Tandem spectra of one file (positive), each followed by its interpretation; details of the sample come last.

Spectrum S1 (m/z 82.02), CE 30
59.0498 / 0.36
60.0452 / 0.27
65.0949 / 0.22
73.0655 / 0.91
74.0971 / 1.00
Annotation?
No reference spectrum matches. Formula: undetermined. The spectrum may be mixed. tR 10.6 min.

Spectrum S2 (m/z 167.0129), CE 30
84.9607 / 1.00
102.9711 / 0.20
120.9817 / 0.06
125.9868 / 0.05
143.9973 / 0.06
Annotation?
Probably not a sample metabolite as such: calcium adduct ion, CaC5H7N2O2+. (p = 0.89). tR 10.6 min.

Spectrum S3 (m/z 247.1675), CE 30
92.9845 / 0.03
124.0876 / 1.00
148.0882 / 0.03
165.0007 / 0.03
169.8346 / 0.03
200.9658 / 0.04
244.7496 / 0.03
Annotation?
Possibly a dimer of the ion at 124.0876. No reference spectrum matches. Formula: undetermined. tR 10.6 min.

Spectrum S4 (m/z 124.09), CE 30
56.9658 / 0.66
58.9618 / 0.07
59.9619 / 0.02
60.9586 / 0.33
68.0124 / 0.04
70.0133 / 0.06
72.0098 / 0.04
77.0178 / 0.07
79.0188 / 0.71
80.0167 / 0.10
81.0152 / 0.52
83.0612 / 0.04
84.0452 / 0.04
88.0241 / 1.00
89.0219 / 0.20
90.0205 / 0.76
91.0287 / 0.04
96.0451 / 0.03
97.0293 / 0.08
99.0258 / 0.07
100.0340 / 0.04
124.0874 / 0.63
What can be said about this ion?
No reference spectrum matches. Formula: undetermined. The spectrum may be mixed. tR 10.6 min.

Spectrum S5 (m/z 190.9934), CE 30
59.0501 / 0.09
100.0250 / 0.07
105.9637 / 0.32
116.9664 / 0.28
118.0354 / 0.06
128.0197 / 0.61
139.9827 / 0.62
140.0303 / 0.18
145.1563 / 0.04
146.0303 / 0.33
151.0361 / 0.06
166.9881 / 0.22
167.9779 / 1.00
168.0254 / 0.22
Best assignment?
Likely inorganic or metal-containing ion. (p = 0.80). tR 10.6 min.

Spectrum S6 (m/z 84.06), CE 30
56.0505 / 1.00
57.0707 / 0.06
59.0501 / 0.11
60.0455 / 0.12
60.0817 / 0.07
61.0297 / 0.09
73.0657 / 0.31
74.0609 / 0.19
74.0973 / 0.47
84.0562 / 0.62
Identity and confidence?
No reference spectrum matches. Formula: undetermined. The spectrum may be mixed. tR 10.6 min.

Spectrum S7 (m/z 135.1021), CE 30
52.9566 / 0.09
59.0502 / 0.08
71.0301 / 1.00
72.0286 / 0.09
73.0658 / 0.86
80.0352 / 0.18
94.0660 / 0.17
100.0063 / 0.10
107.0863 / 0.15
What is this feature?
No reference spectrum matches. Formula: undetermined. Low-mass fragments fit 73.0658 C4H9O+, 59.0502 C3H7O+. tR 10.6 min.

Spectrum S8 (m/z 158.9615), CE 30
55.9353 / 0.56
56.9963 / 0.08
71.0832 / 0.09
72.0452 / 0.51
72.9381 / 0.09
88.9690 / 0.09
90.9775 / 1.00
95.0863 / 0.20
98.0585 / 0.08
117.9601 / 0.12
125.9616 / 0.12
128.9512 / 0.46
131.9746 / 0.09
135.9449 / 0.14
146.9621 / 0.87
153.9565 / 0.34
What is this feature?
Likely inorganic or metal-containing ion. (p = 0.80). tR 10.6 min.

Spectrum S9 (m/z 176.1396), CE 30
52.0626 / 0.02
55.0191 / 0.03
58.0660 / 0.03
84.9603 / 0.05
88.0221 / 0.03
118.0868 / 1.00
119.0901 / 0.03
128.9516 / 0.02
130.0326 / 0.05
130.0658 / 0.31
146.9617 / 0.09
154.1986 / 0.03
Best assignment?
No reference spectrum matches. Formula: undetermined. Low-mass fragments fit 118.0868 C5H12NO2+. tR 10.7 min.

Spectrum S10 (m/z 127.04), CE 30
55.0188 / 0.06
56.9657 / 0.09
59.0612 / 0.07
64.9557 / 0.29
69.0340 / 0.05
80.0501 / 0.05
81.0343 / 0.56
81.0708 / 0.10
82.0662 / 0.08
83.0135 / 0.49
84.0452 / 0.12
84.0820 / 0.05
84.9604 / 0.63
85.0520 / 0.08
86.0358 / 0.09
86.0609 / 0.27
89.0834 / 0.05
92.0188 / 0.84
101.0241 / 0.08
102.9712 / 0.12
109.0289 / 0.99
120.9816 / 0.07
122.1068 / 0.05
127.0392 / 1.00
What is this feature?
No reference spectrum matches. Formula: undetermined. Low-mass fragments fit 101.0241 C4H5O3+, 83.0135 C4H3O2+, 81.0343 C5H5O+, 69.0340 C4H5O+, 55.0188 C3H3O+. tR 10.7 min.

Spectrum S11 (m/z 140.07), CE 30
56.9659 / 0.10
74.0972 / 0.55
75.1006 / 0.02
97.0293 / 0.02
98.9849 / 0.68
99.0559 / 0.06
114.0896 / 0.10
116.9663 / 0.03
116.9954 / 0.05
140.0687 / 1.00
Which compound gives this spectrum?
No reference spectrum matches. Formula: undetermined. Low-mass fragments fit 99.0559 C4H7N2O+, 74.0972 C4H12N+. tR 10.7 min.

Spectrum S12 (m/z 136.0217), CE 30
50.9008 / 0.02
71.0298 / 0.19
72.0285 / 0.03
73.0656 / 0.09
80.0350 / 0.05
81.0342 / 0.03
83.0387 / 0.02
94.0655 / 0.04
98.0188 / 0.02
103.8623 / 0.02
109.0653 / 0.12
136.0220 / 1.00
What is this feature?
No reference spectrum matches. Formula: undetermined. tR 10.7 min.

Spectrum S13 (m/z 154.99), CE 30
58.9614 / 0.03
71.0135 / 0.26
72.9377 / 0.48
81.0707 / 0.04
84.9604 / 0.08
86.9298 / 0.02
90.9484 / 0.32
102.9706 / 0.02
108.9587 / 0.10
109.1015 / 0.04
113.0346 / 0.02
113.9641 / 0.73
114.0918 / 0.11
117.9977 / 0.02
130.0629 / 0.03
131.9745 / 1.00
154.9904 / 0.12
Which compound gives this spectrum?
Likely inorganic or metal-containing ion. (p = 0.80). tR 10.7 min.

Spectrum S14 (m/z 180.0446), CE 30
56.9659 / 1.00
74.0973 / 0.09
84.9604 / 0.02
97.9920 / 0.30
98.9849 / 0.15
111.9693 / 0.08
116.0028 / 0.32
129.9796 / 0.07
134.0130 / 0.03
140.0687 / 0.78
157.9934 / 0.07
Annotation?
Probably not a sample metabolite as such: calcium adduct ion, CaC6H10N3O+. (p = 0.73). tR 10.7 min.

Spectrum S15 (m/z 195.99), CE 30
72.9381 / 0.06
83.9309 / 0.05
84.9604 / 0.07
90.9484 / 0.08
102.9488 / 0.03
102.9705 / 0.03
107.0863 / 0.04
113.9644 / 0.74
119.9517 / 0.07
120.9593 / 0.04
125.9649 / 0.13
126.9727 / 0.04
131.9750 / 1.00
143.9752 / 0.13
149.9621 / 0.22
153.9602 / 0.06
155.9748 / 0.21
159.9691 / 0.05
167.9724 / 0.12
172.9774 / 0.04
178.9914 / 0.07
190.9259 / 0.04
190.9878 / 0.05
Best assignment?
Likely inorganic or metal-containing ion. (p = 0.80). tR 10.7 min.

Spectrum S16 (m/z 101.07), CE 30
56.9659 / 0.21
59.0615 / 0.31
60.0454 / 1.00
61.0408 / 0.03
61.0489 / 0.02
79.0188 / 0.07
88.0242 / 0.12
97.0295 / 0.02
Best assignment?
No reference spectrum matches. Formula: undetermined. Low-mass fragments fit 60.0454 C2H6NO+, 59.0615 C2H7N2+. tR 10.7 min.

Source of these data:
Sample origin: Zea mays
Instrument: Thermo Q Exactive Orbitrap
Time: 16 days after pollination
Material: Maize kernel
Treatment: control temperature (normal day / normal night)
Method: positive mode
Run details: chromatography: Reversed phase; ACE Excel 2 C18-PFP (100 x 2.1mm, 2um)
Study: 2014 Biotron Experiment Metabolites
